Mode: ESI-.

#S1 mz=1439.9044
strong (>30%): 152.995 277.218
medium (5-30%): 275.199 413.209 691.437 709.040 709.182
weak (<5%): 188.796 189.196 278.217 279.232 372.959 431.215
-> Tentative composition C81H133O17P2-. Class: Glycerophospholipids. Retention time: 12.8 min.
Assigned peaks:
  277.218: C18H29O2-

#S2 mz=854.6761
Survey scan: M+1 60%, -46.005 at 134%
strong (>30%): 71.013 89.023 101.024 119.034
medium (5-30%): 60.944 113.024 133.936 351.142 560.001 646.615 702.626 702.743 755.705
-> Tentative composition C49H92NO10-. Retention time: 12.2 min.

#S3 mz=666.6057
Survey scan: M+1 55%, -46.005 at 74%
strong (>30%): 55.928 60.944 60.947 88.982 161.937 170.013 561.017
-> Reads as inorganic or metal-containing ion. Retention time: 12.7 min.

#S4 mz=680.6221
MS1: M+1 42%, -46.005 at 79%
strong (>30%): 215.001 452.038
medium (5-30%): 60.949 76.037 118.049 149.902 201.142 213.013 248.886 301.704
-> Tentative composition C42H82NO5-. A better scan would help confirm this. Much of the strong signal is not assigned to this ion. Retention time: 12.9 min.

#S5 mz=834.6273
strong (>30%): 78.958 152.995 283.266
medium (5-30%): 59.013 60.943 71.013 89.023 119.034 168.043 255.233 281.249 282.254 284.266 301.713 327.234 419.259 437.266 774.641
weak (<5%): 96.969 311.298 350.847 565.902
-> The ion is C45H89NO10P-. Class: Glycerophospholipids. A better scan would help confirm this. The spectrum may be mixed. Retention time: 12.2 min.
Assigned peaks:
  419.259: C21H40O6P-
  327.234: C22H31O2-
  311.298: C20H39O2-
  283.266: C18H35O2-
  281.249: C18H33O2-
  255.233: C16H31O2-
  168.043: C8H8O4-•

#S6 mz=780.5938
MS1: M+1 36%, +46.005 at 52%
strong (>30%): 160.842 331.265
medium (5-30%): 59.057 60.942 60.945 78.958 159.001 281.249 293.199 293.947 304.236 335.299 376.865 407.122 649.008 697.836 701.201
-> The ion is C45H83NO7P-. A better scan would help confirm this. Retention time: 11.9 min.

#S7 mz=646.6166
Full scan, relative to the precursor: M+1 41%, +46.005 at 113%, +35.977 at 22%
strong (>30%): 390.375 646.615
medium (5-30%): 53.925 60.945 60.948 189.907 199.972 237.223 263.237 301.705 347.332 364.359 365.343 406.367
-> Ranked ion formulas (unconfirmed): C42H80NO3-, score 0.46. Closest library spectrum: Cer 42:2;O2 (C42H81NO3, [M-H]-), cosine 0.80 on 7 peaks; too weak to name it. Retention time: 12.8 min.

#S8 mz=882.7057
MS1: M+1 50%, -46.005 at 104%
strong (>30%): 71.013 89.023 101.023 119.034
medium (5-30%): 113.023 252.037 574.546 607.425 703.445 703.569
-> Tentative composition C51H96NO10-. A better scan would help confirm this. Retention time: 12.8 min.

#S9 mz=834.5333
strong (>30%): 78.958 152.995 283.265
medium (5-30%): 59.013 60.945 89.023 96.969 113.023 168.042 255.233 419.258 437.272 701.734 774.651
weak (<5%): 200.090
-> Ion C46H77NO10P-, likely [M-H]- of C46H78NO10P; structure open. The spectrum may be mixed. Retention time: 12.2 min.

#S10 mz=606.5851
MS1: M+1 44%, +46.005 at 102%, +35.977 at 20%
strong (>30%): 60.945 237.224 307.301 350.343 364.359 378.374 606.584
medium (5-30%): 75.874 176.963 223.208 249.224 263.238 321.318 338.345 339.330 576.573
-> Likely the lipid Cer 39:1;O2 (C39H77NO3, [M-H]-). A better scan would help confirm this. Retention time: 12.5 min.
Assigned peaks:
  606.584: precursor
  576.573: C38H74NO2- (loss of CH2O)
  378.374: C25H48NO-
  364.359: C24H46NO-
  350.343: C23H44NO-
  338.345: C22H44NO-
  321.318: C22H41O-
  307.301: C21H39O-
  249.224: C17H29O-
  237.224: C16H29O-
  223.208: C15H27O-

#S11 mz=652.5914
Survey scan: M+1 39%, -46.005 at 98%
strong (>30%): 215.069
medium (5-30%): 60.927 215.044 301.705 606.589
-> Tentative composition C40H78NO5-. A better scan would help confirm this. Retention time: 12.5 min.

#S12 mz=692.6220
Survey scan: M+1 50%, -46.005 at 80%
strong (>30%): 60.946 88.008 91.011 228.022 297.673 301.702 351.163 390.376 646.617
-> Tentative composition C43H82NO5-. Much of the strong signal is not assigned to this ion. Retention time: 12.6 min.

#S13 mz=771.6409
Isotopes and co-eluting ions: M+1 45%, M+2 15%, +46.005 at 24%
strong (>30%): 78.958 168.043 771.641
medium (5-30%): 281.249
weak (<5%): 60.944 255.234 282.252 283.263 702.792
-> Tentative composition C44H88N2O6P-. Retention time: 12.0 min.

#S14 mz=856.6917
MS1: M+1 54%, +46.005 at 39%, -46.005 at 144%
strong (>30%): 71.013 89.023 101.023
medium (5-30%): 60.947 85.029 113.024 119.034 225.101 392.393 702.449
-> Tentative composition C49H94NO10-. Retention time: 12.9 min.

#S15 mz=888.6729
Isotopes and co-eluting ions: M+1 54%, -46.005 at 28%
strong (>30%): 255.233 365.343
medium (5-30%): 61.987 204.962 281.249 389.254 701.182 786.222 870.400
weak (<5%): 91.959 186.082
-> Tentative composition C49H95NO10P-. Class: Glycerophospholipids. Retention time: 12.5 min.
Assigned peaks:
  389.254: C20H37O7-
  365.343: C24H45O2-
  281.249: C18H33O2-
  255.233: C16H31O2-

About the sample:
Organism or sample type: Danio rerio
Instrument: Thermo Q Exactive HF-X Orbitrap
Study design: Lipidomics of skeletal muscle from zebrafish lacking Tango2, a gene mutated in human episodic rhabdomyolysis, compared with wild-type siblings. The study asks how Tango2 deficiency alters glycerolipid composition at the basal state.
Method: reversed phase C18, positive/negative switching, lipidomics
Time: 4 weeks
Material: muscle
Genotype: wild type
Sample: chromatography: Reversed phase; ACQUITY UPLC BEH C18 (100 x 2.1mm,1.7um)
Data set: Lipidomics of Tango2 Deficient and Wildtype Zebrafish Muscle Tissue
